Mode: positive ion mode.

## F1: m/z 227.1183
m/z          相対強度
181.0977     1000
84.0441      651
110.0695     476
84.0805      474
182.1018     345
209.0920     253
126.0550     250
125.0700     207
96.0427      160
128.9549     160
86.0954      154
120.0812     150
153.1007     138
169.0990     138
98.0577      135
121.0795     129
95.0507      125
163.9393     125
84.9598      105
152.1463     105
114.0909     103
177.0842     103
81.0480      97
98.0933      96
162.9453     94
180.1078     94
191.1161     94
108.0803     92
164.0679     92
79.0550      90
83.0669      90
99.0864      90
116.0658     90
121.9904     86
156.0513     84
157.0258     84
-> Small ions: 120.0812 C8H10N+, 108.0803 C7H10N+, 79.0550 C6H7+. No formula scored well. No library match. Elutes at 83 s.

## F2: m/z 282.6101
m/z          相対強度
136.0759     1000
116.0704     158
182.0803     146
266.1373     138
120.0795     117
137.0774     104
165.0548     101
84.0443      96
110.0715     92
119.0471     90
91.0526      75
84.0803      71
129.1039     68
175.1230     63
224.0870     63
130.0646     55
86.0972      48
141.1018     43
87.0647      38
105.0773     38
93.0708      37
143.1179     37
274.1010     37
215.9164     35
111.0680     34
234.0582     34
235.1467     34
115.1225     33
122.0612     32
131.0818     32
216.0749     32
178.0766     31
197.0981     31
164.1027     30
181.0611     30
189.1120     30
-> No formula scored well. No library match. Elutes at 85 s.

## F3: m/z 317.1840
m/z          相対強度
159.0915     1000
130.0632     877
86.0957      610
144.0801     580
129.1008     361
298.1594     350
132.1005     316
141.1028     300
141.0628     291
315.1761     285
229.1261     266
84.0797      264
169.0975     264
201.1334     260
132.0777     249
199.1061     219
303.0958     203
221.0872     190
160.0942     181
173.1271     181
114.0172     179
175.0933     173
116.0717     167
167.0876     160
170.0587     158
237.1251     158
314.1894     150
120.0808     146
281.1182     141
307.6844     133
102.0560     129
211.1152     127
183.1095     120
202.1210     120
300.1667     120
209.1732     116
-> Tentative composition C13H25N4O5+. The call may need more than this one scan. (p = 0.67). Elutes at 92 s.
Assigned peaks: 86.0957 = C5H12N+ | 120.0808 = C8H10N+ | 141.1028 = C7H13N2O+ | 144.0801 = C10H10N+ | 159.0915 = C10H11N2+ | 169.0975 = C8H13N2O2+ | 170.0587 = C9H6N4+• | 183.1095 = C4H15N4O4+ | 201.1334 = C8H17N4O2+ | 221.0872 = C6H13N4O5+ (C7H12 lost)
Candidates for C13H24N4O5 [M+H]+, with the chance of each: Gln-Ala-Val, CC(NC(=O)C(N)CCC(N)=O)C(=O)NC(C(=O)O)C(C)C, p=0.35 | something else, p=0.65

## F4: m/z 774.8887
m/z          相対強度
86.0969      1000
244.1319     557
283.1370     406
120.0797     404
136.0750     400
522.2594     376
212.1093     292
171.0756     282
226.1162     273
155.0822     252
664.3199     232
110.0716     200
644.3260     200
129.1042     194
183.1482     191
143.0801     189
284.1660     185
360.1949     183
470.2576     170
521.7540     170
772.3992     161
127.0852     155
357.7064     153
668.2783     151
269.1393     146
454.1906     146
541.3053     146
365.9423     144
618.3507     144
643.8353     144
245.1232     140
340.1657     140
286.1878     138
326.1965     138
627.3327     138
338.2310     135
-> Small ions: 171.0756 C7H11N2O3+, 86.0969 C5H12N+. No formula scored well. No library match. Elutes at 182 s.

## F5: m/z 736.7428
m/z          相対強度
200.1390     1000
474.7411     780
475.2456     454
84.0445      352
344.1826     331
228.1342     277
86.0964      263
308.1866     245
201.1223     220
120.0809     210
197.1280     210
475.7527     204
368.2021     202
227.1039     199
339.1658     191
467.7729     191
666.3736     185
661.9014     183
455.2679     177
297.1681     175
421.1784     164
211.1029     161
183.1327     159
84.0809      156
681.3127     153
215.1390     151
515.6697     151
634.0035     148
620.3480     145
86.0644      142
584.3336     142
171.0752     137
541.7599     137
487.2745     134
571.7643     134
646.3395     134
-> Small ions: 120.0809 C8H10N+, 86.0964 C5H12N+, 84.0809 C5H10N+, 84.0445 C4H6NO+. No formula scored well. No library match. Elutes at 220 s.

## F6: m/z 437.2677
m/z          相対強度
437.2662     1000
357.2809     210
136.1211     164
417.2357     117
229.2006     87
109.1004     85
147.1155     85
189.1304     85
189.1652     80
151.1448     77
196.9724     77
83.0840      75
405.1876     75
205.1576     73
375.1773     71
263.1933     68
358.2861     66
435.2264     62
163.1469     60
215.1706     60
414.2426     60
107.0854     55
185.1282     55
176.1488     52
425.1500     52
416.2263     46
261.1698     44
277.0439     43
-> Tentative composition C26H38NaO4+. This scan alone may not settle the call. Elutes at 359 s.

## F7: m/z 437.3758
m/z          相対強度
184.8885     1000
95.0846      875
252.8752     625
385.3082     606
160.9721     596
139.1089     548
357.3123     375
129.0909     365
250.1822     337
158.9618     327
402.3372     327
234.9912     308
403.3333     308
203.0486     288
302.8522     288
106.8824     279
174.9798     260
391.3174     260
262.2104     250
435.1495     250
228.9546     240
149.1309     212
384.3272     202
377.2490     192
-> Losses from the precursor: H2O + NH3 to 402.3372. Small ions: 95.0846 C7H11+. No formula scored well. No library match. Elutes at 385 s.

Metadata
Acquired on: maXis
Medium: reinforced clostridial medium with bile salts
Run type: medium control
Strain: Bifidobacterium breve JCP7499
Method: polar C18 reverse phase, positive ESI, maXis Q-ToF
Extract: methanol
Time: 72 h anaerobic incubation
Study: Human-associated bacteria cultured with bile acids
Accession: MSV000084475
